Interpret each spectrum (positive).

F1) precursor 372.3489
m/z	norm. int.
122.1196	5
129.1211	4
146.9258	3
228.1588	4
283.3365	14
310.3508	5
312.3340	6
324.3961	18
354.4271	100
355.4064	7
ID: Best ion formula, uncertain: C22H46NO3+. Some main peaks are unassigned, so the spectrum may be mixed. RT = 522 s

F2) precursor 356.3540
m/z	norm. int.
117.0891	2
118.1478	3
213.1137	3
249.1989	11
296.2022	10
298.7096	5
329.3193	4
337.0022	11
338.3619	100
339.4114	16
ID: Composition C22H46NO2+; not identified further. Some main peaks are unassigned, so the spectrum may be mixed. RT = 548 s

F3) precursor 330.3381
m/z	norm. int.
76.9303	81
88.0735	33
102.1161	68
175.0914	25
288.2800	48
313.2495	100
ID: Best ion formula, uncertain: C20H44NO2+. Some main peaks are unassigned, so the spectrum may be mixed. RT = 536 s

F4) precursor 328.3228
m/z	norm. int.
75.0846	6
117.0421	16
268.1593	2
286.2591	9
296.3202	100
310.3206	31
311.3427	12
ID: Best ion formula, uncertain: C20H42NO2+. Some main peaks are unassigned, so the spectrum may be mixed. RT = 539 s

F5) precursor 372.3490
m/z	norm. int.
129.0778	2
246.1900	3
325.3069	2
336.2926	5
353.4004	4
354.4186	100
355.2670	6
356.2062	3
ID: Best ion formula, uncertain: C22H46NO3+. This scan alone may not settle the call. Some main peaks are unassigned, so the spectrum may be mixed. RT = 531 s

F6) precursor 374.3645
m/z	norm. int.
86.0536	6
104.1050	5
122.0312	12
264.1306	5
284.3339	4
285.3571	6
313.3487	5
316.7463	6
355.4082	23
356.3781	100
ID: Best ion formula, uncertain: C22H48NO3+. Some main peaks are unassigned, so the spectrum may be mixed. RT = 575 s

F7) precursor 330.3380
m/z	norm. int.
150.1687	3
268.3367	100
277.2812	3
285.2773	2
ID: Best ion formula, uncertain: C20H44NO2+. Some main peaks are unassigned, so the spectrum may be mixed. RT = 575 s

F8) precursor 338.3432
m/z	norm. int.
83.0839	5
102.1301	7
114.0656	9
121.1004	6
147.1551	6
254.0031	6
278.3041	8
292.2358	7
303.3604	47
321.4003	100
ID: Best ion formula, uncertain: C22H44NO+. This scan alone may not settle the call. Some main peaks are unassigned, so the spectrum may be mixed. RT = 564 s

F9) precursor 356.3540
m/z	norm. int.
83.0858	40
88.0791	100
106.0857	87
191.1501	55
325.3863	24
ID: Best ion formula, uncertain: C22H46NO2+. RT = 568 s

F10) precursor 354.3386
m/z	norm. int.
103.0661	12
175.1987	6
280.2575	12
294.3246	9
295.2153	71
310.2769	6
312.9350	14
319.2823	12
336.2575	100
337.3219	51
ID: Best ion formula, uncertain: C22H44NO2+. This scan alone may not settle the call. Some main peaks are unassigned, so the spectrum may be mixed. RT = 526 s

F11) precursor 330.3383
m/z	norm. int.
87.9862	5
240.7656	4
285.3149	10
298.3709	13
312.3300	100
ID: Best ion formula, uncertain: C20H44NO2+. RT = 546 s

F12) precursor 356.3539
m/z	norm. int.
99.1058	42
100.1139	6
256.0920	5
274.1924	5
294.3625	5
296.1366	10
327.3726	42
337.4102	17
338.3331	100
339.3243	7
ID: Best ion formula, uncertain: C22H46NO2+. Some main peaks are unassigned, so the spectrum may be mixed. RT = 528 s

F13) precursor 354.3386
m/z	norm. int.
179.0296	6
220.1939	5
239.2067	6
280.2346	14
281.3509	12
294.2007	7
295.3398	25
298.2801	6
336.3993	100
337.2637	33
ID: Best ion formula, uncertain: C22H44NO2+. This scan alone may not settle the call. Some main peaks are unassigned, so the spectrum may be mixed. RT = 516 s

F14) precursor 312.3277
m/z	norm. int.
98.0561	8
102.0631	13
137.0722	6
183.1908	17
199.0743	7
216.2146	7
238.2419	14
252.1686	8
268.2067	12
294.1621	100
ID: Best ion formula, uncertain: C20H42NO+. This scan alone may not settle the call. Some main peaks are unassigned, so the spectrum may be mixed. RT = 547 s

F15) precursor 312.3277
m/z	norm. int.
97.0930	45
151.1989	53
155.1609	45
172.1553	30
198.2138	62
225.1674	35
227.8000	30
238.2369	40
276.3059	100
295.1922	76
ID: Best ion formula, uncertain: C20H42NO+. This scan alone may not settle the call. Some main peaks are unassigned, so the spectrum may be mixed. RT = 523 s

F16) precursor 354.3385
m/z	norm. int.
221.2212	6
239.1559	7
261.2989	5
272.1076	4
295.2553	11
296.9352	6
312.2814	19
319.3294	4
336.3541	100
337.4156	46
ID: Best ion formula, uncertain: C22H44NO2+. This scan alone may not settle the call. Some main peaks are unassigned, so the spectrum may be mixed. RT = 556 s

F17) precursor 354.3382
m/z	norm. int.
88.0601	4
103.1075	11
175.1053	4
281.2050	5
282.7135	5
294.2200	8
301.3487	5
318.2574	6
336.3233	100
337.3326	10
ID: Best ion formula, uncertain: C22H44NO2+. RT = 576 s

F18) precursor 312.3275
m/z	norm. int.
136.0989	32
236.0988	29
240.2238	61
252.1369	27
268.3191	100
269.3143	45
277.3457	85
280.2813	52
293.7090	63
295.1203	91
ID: Best ion formula, uncertain: C20H42NO+. This scan alone may not settle the call. Some main peaks are unassigned, so the spectrum may be mixed. RT = 576 s

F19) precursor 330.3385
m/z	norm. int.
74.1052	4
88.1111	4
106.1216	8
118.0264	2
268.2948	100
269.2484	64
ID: Best ion formula, uncertain: C20H44NO2+. Some main peaks are unassigned, so the spectrum may be mixed. RT = 526 s

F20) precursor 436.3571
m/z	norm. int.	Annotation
96.0895	1
125.0004	12	C2H6O4P+
149.1775	1
184.0744	12	C5H15NO4P+
187.8461	1
250.7532	1
307.3083	1
351.4013	1
427.2307	1
436.3574	100	C23H51NO4P+ precursor
ID: Best ion formula, uncertain: C23H51NO4P+. Confidence 0.79. RT = 569 s.
Ranked candidates: 2-[hydroxy(octadecoxy)phosphoryl]oxyethyl-trimethylazanium, CCCCCCCCCCCCCCCCCCOP(=O)([O-])OCC[N+](C)(C)C as [M+H]+: 0.16; CCCCCCCCCCCCCCC(CCC)OP(=O)(O)OCC[N+](C)(C)C as [M]+: 0.07; CCCCCCCCCCCCCCCCC(C)OP(=O)(O)OCC[N+](C)(C)C as [M]+: 0.06; CCCCCCCCCCCOP(=O)([O-])OCC[N+](C)(C)CCCCCCCC as [M+H]+: 0.05; trimethyl(2-phosphonooxyicosyl)azanium, CCCCCCCCCCCCCCCCCCC(C[N+](C)(C)C)OP(=O)(O)O as [M]+: 0.04; none of these: 0.62

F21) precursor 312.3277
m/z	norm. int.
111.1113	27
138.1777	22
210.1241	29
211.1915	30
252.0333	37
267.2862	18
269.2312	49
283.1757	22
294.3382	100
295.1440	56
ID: Best ion formula, uncertain: C20H42NO+. This scan alone may not settle the call. Some main peaks are unassigned, so the spectrum may be mixed. RT = 557 s

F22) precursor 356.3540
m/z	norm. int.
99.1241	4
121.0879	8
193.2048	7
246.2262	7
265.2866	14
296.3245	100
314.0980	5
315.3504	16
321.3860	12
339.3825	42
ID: Composition C22H46NO2+; not identified further. Some main peaks are unassigned, so the spectrum may be mixed. RT = 538 s

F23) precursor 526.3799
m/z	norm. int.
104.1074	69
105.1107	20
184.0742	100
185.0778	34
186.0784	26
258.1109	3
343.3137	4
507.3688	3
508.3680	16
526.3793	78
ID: Composition C26H55NO7P+; not identified further. Likely class: Glycerophospholipids. What was isolated is the M+2 isotope of that ion. Confidence 0.97. RT = 561 s

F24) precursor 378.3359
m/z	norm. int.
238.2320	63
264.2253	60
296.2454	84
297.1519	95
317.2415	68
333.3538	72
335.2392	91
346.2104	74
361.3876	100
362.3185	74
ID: Composition C22H45NNaO2+; not identified further. This ion alone may not settle the call. Some main peaks are unassigned, so the spectrum may be mixed. RT = 579 s

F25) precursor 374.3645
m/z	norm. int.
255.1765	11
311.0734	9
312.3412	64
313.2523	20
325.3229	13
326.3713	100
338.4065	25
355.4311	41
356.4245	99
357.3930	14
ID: Best ion formula, uncertain: C22H48NO3+. This ion alone may not settle the call. Some main peaks are unassigned, so the spectrum may be mixed. RT = 564 s

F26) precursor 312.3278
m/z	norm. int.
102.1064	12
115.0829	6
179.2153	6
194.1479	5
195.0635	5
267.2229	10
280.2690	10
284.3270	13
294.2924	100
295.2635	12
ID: Best ion formula, uncertain: C20H42NO+. Confidence 0.80. RT = 567 s

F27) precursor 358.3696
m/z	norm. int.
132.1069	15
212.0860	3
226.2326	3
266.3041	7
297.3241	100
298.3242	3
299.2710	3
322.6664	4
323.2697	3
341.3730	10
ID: Best ion formula, uncertain: C22H48NO2+. This scan alone may not settle the call. Some main peaks are unassigned, so the spectrum may be mixed. RT = 522 s

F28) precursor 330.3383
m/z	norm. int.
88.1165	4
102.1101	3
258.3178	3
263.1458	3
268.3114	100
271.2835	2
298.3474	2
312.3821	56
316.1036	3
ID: Best ion formula, uncertain: C20H44NO2+. RT = 556 s

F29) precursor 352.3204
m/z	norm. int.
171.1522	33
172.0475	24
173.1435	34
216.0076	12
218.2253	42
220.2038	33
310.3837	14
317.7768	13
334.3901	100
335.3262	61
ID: Best ion formula, uncertain: C20H43NNaO2+. This ion alone may not settle the call. Some main peaks are unassigned, so the spectrum may be mixed. RT = 541 s

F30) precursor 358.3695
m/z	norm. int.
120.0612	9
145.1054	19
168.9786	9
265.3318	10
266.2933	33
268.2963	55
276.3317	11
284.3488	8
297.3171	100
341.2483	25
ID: Composition C22H48NO2+; not identified further. Some main peaks are unassigned, so the spectrum may be mixed. RT = 542 s

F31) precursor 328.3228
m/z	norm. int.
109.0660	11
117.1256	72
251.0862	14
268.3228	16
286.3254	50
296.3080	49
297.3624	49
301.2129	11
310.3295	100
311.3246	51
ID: Best ion formula, uncertain: C20H42NO2+. Some main peaks are unassigned, so the spectrum may be mixed. RT = 549 s

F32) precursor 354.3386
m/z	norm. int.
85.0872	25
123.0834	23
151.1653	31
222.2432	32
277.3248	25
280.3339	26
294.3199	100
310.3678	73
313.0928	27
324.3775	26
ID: Best ion formula, uncertain: C22H44NO2+. This scan alone may not settle the call. Some main peaks are unassigned, so the spectrum may be mixed. RT = 566 s

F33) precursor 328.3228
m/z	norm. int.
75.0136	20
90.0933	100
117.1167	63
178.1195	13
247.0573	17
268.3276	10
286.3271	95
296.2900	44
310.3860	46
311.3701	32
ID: Best ion formula, uncertain: C20H42NO2+. Some main peaks are unassigned, so the spectrum may be mixed. RT = 571 s

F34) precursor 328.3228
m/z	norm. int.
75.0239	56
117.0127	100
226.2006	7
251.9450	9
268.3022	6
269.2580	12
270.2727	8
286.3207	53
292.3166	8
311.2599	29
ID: Composition C20H42NO2+; not identified further. This scan alone may not settle the call. Some main peaks are unassigned, so the spectrum may be mixed. RT = 519 s

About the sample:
Sample origin: Homo sapiens
MS platform: LTQ Orbitrap Velos
Sample metadata: strain: HEK293T; material: cells; treatment: viral protein orf8 plasmid; time: 48 h
Study: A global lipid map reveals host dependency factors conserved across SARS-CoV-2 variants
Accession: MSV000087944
